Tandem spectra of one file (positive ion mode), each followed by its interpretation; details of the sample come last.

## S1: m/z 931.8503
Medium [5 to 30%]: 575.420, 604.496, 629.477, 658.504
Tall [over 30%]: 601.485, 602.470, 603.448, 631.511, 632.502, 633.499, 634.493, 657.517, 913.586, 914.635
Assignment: Ion formula probably C59H112NO6+. The selected precursor is its M+1 isotope peak. Elutes at 24.5 min.

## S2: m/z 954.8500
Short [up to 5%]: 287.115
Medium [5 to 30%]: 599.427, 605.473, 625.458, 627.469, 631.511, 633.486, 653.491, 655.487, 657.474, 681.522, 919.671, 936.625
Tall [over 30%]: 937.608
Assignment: Ion formula probably C61H112NO6+. Some main peaks are unassigned, so the spectrum may be mixed. Elutes at 24.5 min.

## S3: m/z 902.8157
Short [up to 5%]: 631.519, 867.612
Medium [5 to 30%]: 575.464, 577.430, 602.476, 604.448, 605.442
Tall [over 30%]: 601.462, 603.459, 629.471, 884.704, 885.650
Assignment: Ion formula probably C57H108NO6+. Some main peaks are unassigned, so the spectrum may be mixed. Elutes at 24.5 min.

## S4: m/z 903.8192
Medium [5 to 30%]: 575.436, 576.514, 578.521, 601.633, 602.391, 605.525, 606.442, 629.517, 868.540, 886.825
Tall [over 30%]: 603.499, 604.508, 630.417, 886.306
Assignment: Ion formula probably C57H108NO6+. The selected precursor is its M+1 isotope peak. Elutes at 24.6 min.

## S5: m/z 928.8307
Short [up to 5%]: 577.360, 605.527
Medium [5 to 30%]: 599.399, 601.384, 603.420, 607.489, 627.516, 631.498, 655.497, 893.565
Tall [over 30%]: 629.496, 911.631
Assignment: Ion formula probably C59H110NO6+. Some main peaks are unassigned, so the spectrum may be mixed. Elutes at 24.6 min.

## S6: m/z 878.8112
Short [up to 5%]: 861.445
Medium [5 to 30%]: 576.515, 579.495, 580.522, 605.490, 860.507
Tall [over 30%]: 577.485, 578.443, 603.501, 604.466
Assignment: Ion formula probably C55H106NO6+. The selected precursor is its M+2 isotope peak. Elutes at 24.7 min.

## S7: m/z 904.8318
Medium [5 to 30%]: 576.553, 601.354, 602.528, 606.563
Tall [over 30%]: 575.439, 577.478 [C36H65O5+], 603.554 [C36H75O6+], 604.505, 605.498, 607.489 [C37H67O6+], 630.489, 631.479, 886.608, 887.561
Assignment: Ion formula probably C57H110NO6+. Elutes at 24.7 min.

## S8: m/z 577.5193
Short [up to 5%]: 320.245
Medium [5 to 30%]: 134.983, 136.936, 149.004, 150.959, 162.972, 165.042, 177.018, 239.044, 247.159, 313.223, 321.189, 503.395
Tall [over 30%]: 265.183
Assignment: Ion formula probably C37H69O4+. Some main peaks are unassigned, so the spectrum may be mixed. Elutes at 24.8 min.

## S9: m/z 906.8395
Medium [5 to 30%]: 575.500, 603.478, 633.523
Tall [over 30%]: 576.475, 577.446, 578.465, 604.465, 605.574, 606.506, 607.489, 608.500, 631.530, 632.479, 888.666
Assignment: Ion formula probably C57H112NO6+. A better scan would help confirm this. Some main peaks are unassigned, so the spectrum may be mixed. Elutes at 24.8 min.

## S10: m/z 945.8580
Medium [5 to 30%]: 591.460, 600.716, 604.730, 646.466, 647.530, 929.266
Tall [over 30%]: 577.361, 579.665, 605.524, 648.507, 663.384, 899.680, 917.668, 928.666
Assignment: Ion formula probably C59H113N2O6+. Another ion of the same compound would help confirm this. Some main peaks are unassigned, so the spectrum may be mixed. Elutes at 24.8 min.

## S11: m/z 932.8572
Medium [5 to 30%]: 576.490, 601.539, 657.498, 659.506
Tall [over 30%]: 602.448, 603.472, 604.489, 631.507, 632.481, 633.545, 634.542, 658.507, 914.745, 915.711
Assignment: Ion formula probably C59H114NO6+. A better scan would help confirm this. Some main peaks are unassigned, so the spectrum may be mixed. Elutes at 24.8 min.

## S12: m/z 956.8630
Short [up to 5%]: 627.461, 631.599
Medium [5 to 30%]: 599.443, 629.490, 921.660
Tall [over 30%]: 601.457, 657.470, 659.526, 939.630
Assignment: Ion formula probably C61H114NO6+. Some main peaks are unassigned, so the spectrum may be mixed. Elutes at 24.9 min.

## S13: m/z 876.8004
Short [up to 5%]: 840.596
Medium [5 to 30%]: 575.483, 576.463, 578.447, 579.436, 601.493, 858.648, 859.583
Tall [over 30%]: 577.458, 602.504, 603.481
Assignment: Ion formula probably C55H106NO6+. Some main peaks are unassigned, so the spectrum may be mixed. Elutes at 25.0 min.

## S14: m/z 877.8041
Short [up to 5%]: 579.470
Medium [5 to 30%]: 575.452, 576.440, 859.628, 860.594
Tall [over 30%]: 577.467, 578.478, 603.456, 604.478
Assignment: Ion formula probably C55H106NO6+. The selected precursor is its M+1 isotope peak. Elutes at 25.0 min.

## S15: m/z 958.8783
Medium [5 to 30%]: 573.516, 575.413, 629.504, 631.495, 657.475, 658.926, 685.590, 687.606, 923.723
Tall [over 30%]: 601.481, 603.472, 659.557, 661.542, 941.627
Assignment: Ion formula probably C61H116NO6+. A better scan would help confirm this. Some main peaks are unassigned, so the spectrum may be mixed. Elutes at 25.5 min.

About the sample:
Source: Mus musculus
Mass spectrometer: LTQ-FT Thermo Scientific
Material: hepatocyte lipid droplets
Treatment: fed normal chow diet
Method: phospholipid positive mode LC-MS, FT-ICR
Genotype: wild type
Study: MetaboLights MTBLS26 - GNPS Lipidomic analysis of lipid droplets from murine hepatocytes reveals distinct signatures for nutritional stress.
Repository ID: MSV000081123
